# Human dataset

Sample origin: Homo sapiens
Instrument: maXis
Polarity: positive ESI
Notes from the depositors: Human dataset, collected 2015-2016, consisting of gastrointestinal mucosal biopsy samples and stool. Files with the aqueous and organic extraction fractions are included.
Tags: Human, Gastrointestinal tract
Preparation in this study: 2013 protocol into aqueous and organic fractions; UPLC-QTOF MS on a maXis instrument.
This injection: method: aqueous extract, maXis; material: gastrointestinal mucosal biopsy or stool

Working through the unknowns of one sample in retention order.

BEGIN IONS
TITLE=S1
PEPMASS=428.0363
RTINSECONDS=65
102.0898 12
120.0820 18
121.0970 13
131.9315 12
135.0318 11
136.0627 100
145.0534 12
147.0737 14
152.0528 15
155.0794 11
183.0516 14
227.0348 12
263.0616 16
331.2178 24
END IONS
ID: Ion formula probably C10H16N5O10P2+. This scan alone may not settle the call.
Possible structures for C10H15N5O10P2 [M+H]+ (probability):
- Adenosine 3',5'-diphosphate, Nc1ncnc2c1ncn2C1OC(COP(=O)(O)O)C(OP(=O)(O)O)C1O, p=0.05
- Adenosine 5'-diphosphate, Nc1ncnc2c1ncn2C1OC(COP(=O)(O)OP(=O)(O)O)C(O)C1O, p=0.03
- adenosine-2'-5'-diphosphate, Nc1ncnc2c1ncn2C1OC(COP(=O)(O)O)C(O)C1OP(=O)(O)O, p=0.03
- something else, p=0.89
Fragment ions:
- 227.0348 = C5H13N2O4P2+
- 121.0970 = C4H13N2O2+

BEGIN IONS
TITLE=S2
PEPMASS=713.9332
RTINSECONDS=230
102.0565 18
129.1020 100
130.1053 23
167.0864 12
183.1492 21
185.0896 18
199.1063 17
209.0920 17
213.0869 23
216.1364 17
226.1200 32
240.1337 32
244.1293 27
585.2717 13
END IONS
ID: No confident match or formula.

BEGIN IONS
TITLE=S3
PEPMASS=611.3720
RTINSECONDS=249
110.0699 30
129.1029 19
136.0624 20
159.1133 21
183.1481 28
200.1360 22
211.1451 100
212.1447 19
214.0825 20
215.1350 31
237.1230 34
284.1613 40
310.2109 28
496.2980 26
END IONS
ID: By mass alone: 129.1029 C6H13N2O+.

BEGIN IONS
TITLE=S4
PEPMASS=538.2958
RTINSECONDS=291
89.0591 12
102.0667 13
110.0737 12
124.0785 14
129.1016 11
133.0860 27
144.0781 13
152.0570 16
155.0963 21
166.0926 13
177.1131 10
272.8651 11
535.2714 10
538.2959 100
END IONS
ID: By mass alone: 89.0591 C4H9O2+. Possible markers: 89.0591 (polyethylene glycol unit).

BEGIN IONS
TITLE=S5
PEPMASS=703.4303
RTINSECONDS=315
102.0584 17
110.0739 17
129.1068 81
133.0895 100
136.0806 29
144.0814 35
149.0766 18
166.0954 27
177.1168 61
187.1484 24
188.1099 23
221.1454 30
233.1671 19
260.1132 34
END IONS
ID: By mass alone: 144.0814 C10H10N+.

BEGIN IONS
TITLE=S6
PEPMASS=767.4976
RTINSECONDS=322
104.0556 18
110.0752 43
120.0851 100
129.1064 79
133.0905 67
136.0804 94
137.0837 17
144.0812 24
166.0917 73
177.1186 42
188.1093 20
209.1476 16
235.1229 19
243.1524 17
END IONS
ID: By mass alone: 144.0812 C10H10N+.

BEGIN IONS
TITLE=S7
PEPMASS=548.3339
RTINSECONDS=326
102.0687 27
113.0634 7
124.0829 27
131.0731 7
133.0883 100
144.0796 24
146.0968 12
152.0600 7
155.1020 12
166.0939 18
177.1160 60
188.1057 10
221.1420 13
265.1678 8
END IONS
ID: By mass alone: 146.0968 C10H12N+.

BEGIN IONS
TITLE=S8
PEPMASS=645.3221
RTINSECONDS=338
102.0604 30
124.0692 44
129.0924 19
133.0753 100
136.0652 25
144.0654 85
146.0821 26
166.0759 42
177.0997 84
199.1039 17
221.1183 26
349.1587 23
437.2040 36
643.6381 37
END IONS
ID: By mass alone: 144.0654 C6H10NO3+, 133.0753 C8H9N2+.
